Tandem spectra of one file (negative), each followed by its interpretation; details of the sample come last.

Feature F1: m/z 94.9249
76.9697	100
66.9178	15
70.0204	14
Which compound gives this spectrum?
Reads as inorganic or metal-containing ion. A better scan would help confirm this. It comes off at 1295 s. Energy setting: 35.

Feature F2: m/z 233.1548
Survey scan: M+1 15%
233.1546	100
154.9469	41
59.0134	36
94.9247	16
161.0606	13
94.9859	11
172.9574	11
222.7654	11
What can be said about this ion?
Ion formula probably C15H21O2-. A better scan would help confirm this. It comes off at 1295 s. Energy setting: 35.

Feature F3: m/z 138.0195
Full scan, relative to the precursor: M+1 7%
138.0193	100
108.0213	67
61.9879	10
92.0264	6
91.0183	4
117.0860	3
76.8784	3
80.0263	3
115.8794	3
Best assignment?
Composition C6H4NO3-; not identified further. It comes off at 1295 s. Energy setting: 35.

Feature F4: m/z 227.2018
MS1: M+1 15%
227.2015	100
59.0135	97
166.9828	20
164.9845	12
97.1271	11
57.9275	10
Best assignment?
Ion C14H27O2-, likely [M-H]- of C14H28O2; structure open. It comes off at 1296 s. Energy setting: 35.
Peak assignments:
  59.0135 C2H3O2- (loss of C12H24)
  227.2015 precursor
Ranked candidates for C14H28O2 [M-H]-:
  Dodecyl acetate, CCCCCCCCCCCCOC(C)=O 0.25
  something else 0.75

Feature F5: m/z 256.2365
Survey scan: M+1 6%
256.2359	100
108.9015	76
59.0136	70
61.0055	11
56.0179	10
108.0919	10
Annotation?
Composition C16H31O2-; not identified further. What was isolated is the M+1 isotope of that ion. It comes off at 1296 s. Energy setting: 35.

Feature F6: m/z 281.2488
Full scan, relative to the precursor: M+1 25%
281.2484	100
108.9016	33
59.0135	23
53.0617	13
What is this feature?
Ion formula probably C18H33O2-. A better scan would help confirm this. It comes off at 1296 s. Energy setting: 35.

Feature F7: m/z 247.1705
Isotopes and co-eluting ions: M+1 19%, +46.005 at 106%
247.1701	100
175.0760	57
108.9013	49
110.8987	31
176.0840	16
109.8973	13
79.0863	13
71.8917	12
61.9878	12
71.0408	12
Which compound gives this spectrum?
Ion formula probably C16H23O2-. It comes off at 1297 s. Energy setting: 35.

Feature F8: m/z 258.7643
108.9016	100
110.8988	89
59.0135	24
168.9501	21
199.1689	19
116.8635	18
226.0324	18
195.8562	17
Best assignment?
Reads as inorganic or metal-containing ion. A better scan would help confirm this. It comes off at 1297 s. Energy setting: 35.

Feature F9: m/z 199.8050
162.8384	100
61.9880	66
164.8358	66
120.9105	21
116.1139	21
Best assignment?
Reads as inorganic or metal-containing ion. It comes off at 1297 s. Energy setting: 35.

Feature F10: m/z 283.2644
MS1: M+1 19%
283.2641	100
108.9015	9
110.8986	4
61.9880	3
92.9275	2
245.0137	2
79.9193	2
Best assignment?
Ion formula probably C18H35O2-. It comes off at 1298 s. Energy setting: 35.

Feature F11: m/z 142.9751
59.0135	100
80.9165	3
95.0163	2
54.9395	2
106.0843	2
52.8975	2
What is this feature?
Ion formula probably C2H4ClO5-. Another ion of the same compound would help confirm this. The spectrum may be mixed. It comes off at 1298 s. Energy setting: 35.

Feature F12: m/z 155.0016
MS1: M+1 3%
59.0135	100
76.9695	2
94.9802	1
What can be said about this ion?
Ion formula probably C3H7O5S-. The call may need more than this one scan. It comes off at 1298 s. Energy setting: 35.
Peak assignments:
  59.0135 C2H3O2- (loss of CH4O3S)
Ranked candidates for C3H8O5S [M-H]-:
  LLQ, O=S(=O)(O)CC(O)CO 0.45
  2,2-dihydroxypropane-1-sulfonic acid, CC(O)(O)CS(=O)(=O)O 0.03
  something else 0.52

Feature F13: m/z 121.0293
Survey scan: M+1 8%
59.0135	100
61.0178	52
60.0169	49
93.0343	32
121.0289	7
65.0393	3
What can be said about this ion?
Ion C7H5O2-, likely [M-H]- of C7H6O2; structure open. It comes off at 1298 s. Energy setting: 35.

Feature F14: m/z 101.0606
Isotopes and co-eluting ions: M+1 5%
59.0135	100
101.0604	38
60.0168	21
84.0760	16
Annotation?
Ion formula probably C5H9O2-. It comes off at 1298 s. Energy setting: 35.
Peak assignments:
  59.0135 C2H3O2- (loss of C3H6)
  101.0604 precursor

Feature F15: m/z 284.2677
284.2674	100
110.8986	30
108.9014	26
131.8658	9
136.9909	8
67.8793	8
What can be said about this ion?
Ion formula probably C18H35O2-. What was isolated is the M+1 isotope of that ion. It comes off at 1299 s. Energy setting: 35.

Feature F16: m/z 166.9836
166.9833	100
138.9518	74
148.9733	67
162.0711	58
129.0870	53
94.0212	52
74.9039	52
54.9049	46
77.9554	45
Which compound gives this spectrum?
Reads as inorganic or metal-containing ion. It comes off at 1299 s. Energy setting: 35.

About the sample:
Organism: Vibrio cholerae
Acquired on: Thermo Fusion Orbitrap
Study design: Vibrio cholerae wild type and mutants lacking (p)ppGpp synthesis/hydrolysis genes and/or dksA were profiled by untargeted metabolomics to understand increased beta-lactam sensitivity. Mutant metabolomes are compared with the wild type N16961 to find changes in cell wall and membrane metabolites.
Method: hilic neg
Material: bacterial cells
Strain: N16961 background
Run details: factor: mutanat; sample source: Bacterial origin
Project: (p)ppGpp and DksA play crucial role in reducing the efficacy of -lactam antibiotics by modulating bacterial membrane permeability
